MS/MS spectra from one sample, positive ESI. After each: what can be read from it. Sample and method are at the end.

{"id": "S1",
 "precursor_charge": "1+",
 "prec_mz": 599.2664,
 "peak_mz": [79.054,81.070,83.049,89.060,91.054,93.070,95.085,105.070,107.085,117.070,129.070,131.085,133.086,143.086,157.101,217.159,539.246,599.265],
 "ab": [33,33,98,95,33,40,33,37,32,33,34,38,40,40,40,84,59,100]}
Tentative composition C27H44NaO13+. Another ion of the same compound would help confirm this. Eluted at 4.9 min.
Peak assignments: 79.054 C6H7+; 81.070 C6H9+; 83.049 C5H7O+; 89.060 C4H9O2+; 91.054 C7H7+; 93.070 C7H9+; 95.085 C7H11+; 105.070 C8H9+; 107.085 C8H11+; 117.070 C9H9+; 129.070 C10H9+; 131.085 C10H11+; 143.086 C11H11+; 157.101 C12H13+; 217.159 C15H21O+; 539.246 C25H40NaO11+; 599.265 precursor

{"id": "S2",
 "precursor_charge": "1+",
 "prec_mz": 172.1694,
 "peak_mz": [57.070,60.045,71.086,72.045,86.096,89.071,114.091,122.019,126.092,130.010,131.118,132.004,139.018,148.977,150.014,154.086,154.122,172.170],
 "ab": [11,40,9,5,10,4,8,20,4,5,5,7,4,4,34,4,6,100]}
Likely formula C10H21NO ([M+H]+, ion C10H22NO+). Eluted at 4.9 min.

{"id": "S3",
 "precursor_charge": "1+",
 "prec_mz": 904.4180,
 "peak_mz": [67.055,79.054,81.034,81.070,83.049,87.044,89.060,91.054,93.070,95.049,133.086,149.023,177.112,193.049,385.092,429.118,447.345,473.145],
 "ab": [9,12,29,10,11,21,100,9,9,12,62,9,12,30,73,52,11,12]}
Tentative composition C42H66NO20+. Eluted at 4.8 min.
Peak assignments: 67.055 C5H7+; 79.054 C6H7+; 81.034 C5H5O+; 81.070 C6H9+; 83.049 C5H7O+; 87.044 C4H7O2+; 89.060 C4H9O2+; 91.054 C7H7+; 93.070 C7H9+; 95.049 C6H7O+; 149.023 C8H5O3+; 177.112 C8H17O4+; 193.049 C10H9O4+; 385.092 C20H17O8+; 429.118 C22H21O9+; 447.345 C28H47O4+; 473.145 C24H25O10+

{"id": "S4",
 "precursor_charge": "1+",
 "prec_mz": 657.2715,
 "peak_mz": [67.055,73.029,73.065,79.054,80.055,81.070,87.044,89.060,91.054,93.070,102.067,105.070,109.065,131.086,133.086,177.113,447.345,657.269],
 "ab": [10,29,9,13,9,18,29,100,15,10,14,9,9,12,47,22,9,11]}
Low-mass fragments fit 131.086 C10H11+, 109.065 C7H9O+, 105.070 C8H9+, 93.070 C7H9+, 91.054 C7H7+, 89.060 C4H9O2+, 87.044 C4H7O2+, 81.070 C6H9+, 79.054 C6H7+, 73.065 C4H9O+, 73.029 C3H5O2+, 67.055 C5H7+. Commonly read as 89.060 (polyethylene glycol unit), though other structures fit. Formula candidates: C26H45N2O17+ (89% of fragment height). Eluted at 4.8 min.

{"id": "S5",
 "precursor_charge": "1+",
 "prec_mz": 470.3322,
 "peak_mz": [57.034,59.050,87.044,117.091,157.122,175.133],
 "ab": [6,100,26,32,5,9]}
Tentative composition C22H48NO9+. Eluted at 4.8 min.
Peak assignments: 57.034 C3H5O+; 59.050 C3H7O+; 87.044 C4H7O2+; 117.091 C6H13O2+; 157.122 C9H17O2+; 175.133 C9H19O3+

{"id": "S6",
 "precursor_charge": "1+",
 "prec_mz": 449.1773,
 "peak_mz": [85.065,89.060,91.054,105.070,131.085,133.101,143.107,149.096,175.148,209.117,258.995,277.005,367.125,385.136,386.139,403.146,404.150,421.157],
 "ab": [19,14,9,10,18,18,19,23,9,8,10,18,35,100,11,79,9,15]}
Low-mass fragments fit 149.096 C10H13O+, 143.107 C8H15O2+, 131.085 C10H11+, 105.070 C8H9+, 91.054 C7H7+, 89.060 C4H9O2+, 85.065 C5H9O+. Formula candidates: C18H29N2O11+ (84% of fragment height). Eluted at 4.7 min.

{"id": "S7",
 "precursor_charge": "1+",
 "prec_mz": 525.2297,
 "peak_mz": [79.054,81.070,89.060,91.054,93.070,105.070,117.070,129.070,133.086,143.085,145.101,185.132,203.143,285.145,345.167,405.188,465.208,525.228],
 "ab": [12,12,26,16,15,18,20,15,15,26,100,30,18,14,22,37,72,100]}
Likely formula C24H38O11 ([M+Na]+, ion C24H38NaO11+). Eluted at 4.8 min.
Peak assignments: 79.054 C6H7+; 81.070 C6H9+; 89.060 C4H9O2+; 91.054 C7H7+; 93.070 C7H9+; 105.070 C8H9+; 117.070 C9H9+; 129.070 C10H9+; 143.085 C11H11+; 145.101 C11H13+; 185.132 C14H17+; 203.143 C14H19O+; 285.145 C16H22NaO3+; 345.167 C18H26NaO5+; 405.188 C20H30NaO7+; 465.208 C22H34NaO9+; 525.228 precursor

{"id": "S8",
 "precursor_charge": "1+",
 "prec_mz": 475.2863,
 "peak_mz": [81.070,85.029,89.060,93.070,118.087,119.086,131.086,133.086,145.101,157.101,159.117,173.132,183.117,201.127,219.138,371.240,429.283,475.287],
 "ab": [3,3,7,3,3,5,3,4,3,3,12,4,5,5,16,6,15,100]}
Tentative composition C28H43O4S+. A better scan would help confirm this. Eluted at 4.8 min.
Peak assignments: 81.070 C6H9+; 85.029 C4H5O2+; 93.070 C7H9+; 119.086 C9H11+; 131.086 C10H11+; 145.101 C11H13+; 157.101 C12H13+; 159.117 C12H15+; 173.132 C13H17+; 183.117 C14H15+; 201.127 C14H17O+; 219.138 C14H19O2+; 371.240 C24H35OS+; 429.283 C27H41O2S+; 475.287 precursor

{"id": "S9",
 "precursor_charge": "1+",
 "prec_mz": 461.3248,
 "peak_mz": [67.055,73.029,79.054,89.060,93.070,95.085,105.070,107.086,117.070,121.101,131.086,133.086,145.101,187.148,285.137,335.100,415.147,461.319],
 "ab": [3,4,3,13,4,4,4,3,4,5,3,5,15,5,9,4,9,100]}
Low-mass fragments fit 145.101 C11H13+, 131.086 C10H11+, 121.101 C9H13+, 117.070 C9H9+, 107.086 C8H11+, 105.070 C8H9+, 95.085 C7H11+, 93.070 C7H9+, 89.060 C4H9O2+, 79.054 C6H7+, 73.029 C3H5O2+, 67.055 C5H7+. Commonly read as 89.060 (polyethylene glycol unit), though other structures fit. Eluted at 4.8 min.

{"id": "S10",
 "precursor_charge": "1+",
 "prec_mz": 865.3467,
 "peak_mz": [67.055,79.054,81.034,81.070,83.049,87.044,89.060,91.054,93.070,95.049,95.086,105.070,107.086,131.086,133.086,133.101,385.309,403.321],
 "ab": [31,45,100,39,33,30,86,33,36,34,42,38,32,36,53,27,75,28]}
Likely formula C40H58O19 ([M+Na]+, ion C40H58NaO19+). Another ion of the same compound would help confirm this. Eluted at 4.8 min.
Peak assignments: 67.055 C5H7+; 79.054 C6H7+; 81.034 C5H5O+; 81.070 C6H9+; 83.049 C5H7O+; 87.044 C4H7O2+; 89.060 C4H9O2+; 91.054 C7H7+; 93.070 C7H9+; 95.049 C6H7O+; 95.086 C7H11+; 105.070 C8H9+; 107.086 C8H11+; 131.086 C10H11+; 385.309 C26H41O2+; 403.321 C26H43O3+

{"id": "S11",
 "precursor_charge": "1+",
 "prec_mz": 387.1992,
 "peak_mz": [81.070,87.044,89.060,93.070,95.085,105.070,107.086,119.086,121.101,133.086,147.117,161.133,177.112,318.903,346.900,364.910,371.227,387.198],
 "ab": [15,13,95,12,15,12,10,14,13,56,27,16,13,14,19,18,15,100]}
Tentative composition C17H32NaO8+. Another ion of the same compound would help confirm this. Eluted at 4.8 min.
Peak assignments: 81.070 C6H9+; 87.044 C4H7O2+; 89.060 C4H9O2+; 93.070 C7H9+; 95.085 C7H11+; 105.070 C8H9+; 107.086 C8H11+; 119.086 C9H11+; 121.101 C9H13+; 147.117 C11H15+; 161.133 C12H17+; 177.112 C8H17O4+; 387.198 precursor

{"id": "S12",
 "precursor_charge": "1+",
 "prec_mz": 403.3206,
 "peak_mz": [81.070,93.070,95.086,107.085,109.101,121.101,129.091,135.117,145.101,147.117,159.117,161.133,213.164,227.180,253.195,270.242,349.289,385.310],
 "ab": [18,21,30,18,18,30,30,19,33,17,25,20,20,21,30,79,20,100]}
[M+H-2H2O]+ of C26H46O5; probably CC(CCC(O)CCO)C1CCC2C3C(O)CC4CC(O)CCC4(C)C3CC(O)C12C or a near isomer. Eluted at 4.8 min.
Peak assignments: 81.070 C6H9+; 93.070 C7H9+; 95.086 C7H11+; 107.085 C8H11+; 109.101 C8H13+; 121.101 C9H13+; 129.091 C7H13O2+; 135.117 C10H15+; 145.101 C11H13+; 147.117 C11H15+; 159.117 C12H15+; 161.133 C12H17+; 213.164 C16H21+; 227.180 C17H23+; 349.289 C26H37+; 385.310 C26H41O2+
Possible structures for C26H46O5 [M+H-2H2O]+ (probability): CC(O)C(O)CCC(C)C1CCC2C3C(O)CC4CC(O)CCC4(C)C3CC(O)C12C, p=0.19; CC(CCC(O)CCO)C1CCC2C3C(O)CC4CC(O)CCC4(C)C3CC(O)C12C, p=0.13; not listed, p=0.68

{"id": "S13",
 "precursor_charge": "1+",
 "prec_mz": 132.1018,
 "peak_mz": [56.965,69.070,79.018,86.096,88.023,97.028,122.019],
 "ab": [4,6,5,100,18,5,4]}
Tentatively Leucine, CC(C)CC(N)C(=O)O or a related isomer (C6H13NO2, [M+H]+). Class: Carboxylic acids and derivatives. Eluted at 4.8 min.
Peak assignments: 69.070 C5H9+; 86.096 C5H12N+
Possible structures for C6H13NO2 [M+H]+ (probability): Leucine, CC(C)CC(N)C(=O)O, p=0.50; Isoleucine, CCC(C)C(N)C(=O)O, p=0.08; Norleucine, CCCCC(N)C(=O)O, p=0.03; not listed, p=0.39

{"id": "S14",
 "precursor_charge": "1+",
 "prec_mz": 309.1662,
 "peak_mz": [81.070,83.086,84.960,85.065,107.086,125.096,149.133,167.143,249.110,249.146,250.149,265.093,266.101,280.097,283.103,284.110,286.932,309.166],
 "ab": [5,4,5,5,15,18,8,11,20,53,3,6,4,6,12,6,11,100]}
Tentative composition C15H26NaO5+. A better scan would help confirm this. Eluted at 4.9 min.
Peak assignments: 81.070 C6H9+; 83.086 C6H11+; 85.065 C5H9O+; 107.086 C8H11+; 125.096 C8H13O+; 149.133 C11H17+; 167.143 C11H19O+; 249.110 C12H18NaO4+; 249.146 C13H22NaO3+; 309.166 precursor

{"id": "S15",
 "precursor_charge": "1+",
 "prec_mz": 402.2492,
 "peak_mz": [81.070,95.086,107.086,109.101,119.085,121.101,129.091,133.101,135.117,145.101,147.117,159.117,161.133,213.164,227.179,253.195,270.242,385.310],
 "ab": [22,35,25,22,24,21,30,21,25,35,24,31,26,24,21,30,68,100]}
Tentative composition C20H36NO7+. A better scan would help confirm this. Eluted at 4.8 min.
Peak assignments: 81.070 C6H9+; 95.086 C7H11+; 107.086 C8H11+; 109.101 C8H13+; 119.085 C9H11+; 121.101 C9H13+; 129.091 C7H13O2+; 135.117 C10H15+; 145.101 C11H13+; 147.117 C11H15+; 159.117 C12H15+; 161.133 C12H17+; 213.164 C16H21+; 227.179 C17H23+; 253.195 C19H25+; 270.242 C16H32NO2+

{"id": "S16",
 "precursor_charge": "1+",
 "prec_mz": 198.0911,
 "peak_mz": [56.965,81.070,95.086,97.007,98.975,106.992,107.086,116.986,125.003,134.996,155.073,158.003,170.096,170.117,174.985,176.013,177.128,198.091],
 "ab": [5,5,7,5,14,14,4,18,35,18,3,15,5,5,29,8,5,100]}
Likely calcium adduct ion: CaC7H16N3O+. Eluted at 4.8 min.

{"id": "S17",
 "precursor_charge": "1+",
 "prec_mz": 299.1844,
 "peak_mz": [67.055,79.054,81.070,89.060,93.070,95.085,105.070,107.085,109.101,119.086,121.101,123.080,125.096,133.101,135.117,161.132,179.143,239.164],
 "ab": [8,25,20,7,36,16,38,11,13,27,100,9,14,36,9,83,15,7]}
Likely formula C16H26O5 ([M+H]+, ion C16H27O5+). Eluted at 4.8 min.
Peak assignments: 67.055 C5H7+; 79.054 C6H7+; 81.070 C6H9+; 89.060 C4H9O2+; 93.070 C7H9+; 95.085 C7H11+; 105.070 C8H9+; 107.085 C8H11+; 109.101 C8H13+; 119.086 C9H11+; 121.101 C9H13+; 123.080 C8H11O+; 125.096 C8H13O+; 135.117 C10H15+; 161.132 C12H17+; 179.143 C12H19O+; 239.164 C14H23O3+

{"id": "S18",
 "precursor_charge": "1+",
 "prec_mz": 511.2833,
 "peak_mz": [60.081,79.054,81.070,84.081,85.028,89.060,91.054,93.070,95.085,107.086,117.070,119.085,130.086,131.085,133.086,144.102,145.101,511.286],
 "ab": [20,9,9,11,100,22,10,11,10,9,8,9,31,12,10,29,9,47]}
Formula candidates: C26H43N2O6S+ (96% of fragment height). If C26H43N2O6S+: main product ions: 145.101 C11H13+, 144.102 C7H14NO2+, 131.085 C10H11+, 130.086 C6H12NO2+, 119.085 C9H11+, 117.070 C9H9+, 107.086 C8H11+, 95.085 C7H11+, 93.070 C7H9+, 91.054 C7H7+, 85.028 C4H5O2+, 84.081 C5H10N+, 81.070 C6H9+, 79.054 C6H7+, 60.081 C3H10N+. Eluted at 4.8 min.

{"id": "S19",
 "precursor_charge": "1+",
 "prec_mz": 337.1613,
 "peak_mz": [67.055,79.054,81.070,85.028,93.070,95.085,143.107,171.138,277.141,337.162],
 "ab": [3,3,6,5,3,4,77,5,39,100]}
Likely formula C16H26O6 ([M+Na]+, ion C16H26NaO6+). Eluted at 4.8 min.
Peak assignments: 67.055 C5H7+; 79.054 C6H7+; 81.070 C6H9+; 85.028 C4H5O2+; 93.070 C7H9+; 95.085 C7H11+; 143.107 C8H15O2+; 171.138 C10H19O2+; 277.141 C14H22NaO4+; 337.162 precursor

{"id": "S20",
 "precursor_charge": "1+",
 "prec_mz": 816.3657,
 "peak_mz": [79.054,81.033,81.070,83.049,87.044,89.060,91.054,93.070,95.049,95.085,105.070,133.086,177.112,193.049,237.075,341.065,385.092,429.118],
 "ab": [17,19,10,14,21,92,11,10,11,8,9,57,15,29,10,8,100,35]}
Likely formula C38H54O18 ([M+NH4]+, ion C38H58NO18+). Eluted at 4.8 min.
Peak assignments: 79.054 C6H7+; 81.033 C5H5O+; 81.070 C6H9+; 83.049 C5H7O+; 87.044 C4H7O2+; 89.060 C4H9O2+; 91.054 C7H7+; 93.070 C7H9+; 95.049 C6H7O+; 95.085 C7H11+; 105.070 C8H9+; 177.112 C8H17O4+; 193.049 C10H9O4+; 237.075 C12H13O5+; 341.065 C18H13O7+; 385.092 C20H17O8+; 429.118 C22H21O9+

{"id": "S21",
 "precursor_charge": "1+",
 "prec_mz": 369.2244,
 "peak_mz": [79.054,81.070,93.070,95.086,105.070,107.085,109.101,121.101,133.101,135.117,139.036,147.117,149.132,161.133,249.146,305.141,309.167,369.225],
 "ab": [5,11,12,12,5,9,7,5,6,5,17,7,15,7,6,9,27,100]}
Low-mass fragments fit 161.133 C12H17+, 149.132 C11H17+, 147.117 C11H15+, 135.117 C10H15+, 121.101 C9H13+, 109.101 C8H13+, 107.085 C8H11+, 105.070 C8H9+, 95.086 C7H11+, 93.070 C7H9+, 81.070 C6H9+, 79.054 C6H7+. Formula candidates: C18H34NaO6+ (95% of fragment height). Eluted at 4.9 min.

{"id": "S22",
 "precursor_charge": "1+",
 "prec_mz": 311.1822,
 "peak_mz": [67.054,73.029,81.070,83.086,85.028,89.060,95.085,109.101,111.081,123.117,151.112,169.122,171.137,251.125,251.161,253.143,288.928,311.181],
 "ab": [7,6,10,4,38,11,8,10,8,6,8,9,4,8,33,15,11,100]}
Likely formula C15H28O5 ([M+Na]+, ion C15H28NaO5+). Eluted at 4.7 min.
Peak assignments: 67.054 C5H7+; 73.029 C3H5O2+; 81.070 C6H9+; 83.086 C6H11+; 85.028 C4H5O2+; 89.060 C4H9O2+; 95.085 C7H11+; 109.101 C8H13+; 111.081 C7H11O+; 123.117 C9H15+; 151.112 C10H15O+; 169.122 C10H17O2+; 171.137 C10H19O2+; 251.125 C12H20NaO4+; 251.161 C13H24NaO3+; 311.181 precursor

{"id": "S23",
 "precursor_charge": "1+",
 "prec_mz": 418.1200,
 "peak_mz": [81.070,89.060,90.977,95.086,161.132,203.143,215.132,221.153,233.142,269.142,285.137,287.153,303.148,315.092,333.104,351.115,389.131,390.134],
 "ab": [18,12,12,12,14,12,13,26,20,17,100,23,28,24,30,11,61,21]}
Low-mass fragments fit 161.132 C12H17+, 95.086 C7H11+, 89.060 C4H9O2+, 81.070 C6H9+. Eluted at 4.8 min.

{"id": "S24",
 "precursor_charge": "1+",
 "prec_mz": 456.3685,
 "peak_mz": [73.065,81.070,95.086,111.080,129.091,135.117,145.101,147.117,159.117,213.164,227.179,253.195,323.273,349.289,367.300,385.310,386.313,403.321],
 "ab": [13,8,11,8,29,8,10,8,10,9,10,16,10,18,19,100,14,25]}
Tentatively CC(O)C(O)CCC(C)C1CCC2C3C(O)CC4CC(O)CCC4(C)C3CC(O)C12C or a related isomer (C26H46O5, [M+NH4]+). Class: Steroids and steroid derivatives. Eluted at 4.8 min.
Peak assignments: 73.065 C4H9O+; 81.070 C6H9+; 95.086 C7H11+; 111.080 C7H11O+; 129.091 C7H13O2+; 135.117 C10H15+; 145.101 C11H13+; 147.117 C11H15+; 159.117 C12H15+; 213.164 C16H21+; 227.179 C17H23+; 323.273 C24H35+; 367.300 C26H39O+; 385.310 C26H41O2+; 403.321 C26H43O3+
Possible structures for C26H46O5 [M+NH4]+ (probability): CC(O)C(O)CCC(C)C1CCC2C3C(O)CC4CC(O)CCC4(C)C3CC(O)C12C, p=0.22; CC(CCC(O)CCO)C1CCC2C3C(O)CC4CC(O)CCC4(C)C3CC(O)C12C, p=0.13; not listed, p=0.65

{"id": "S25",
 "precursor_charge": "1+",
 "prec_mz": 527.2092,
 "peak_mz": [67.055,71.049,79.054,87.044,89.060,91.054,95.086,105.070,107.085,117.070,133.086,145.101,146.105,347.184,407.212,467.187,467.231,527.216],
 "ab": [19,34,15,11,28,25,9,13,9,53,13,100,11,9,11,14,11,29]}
Low-mass fragments fit 145.101 C11H13+, 117.070 C9H9+, 107.085 C8H11+, 105.070 C8H9+, 95.086 C7H11+, 91.054 C7H7+, 89.060 C4H9O2+, 87.044 C4H7O2+, 79.054 C6H7+, 71.049 C4H7O+, 67.055 C5H7+. Commonly read as 91.054 (benzyl or tropylium), 89.060 (polyethylene glycol unit), though other structures fit. Eluted at 4.7 min.

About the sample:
Species: Homo sapiens
Mass spectrometer: Q Exactive
Study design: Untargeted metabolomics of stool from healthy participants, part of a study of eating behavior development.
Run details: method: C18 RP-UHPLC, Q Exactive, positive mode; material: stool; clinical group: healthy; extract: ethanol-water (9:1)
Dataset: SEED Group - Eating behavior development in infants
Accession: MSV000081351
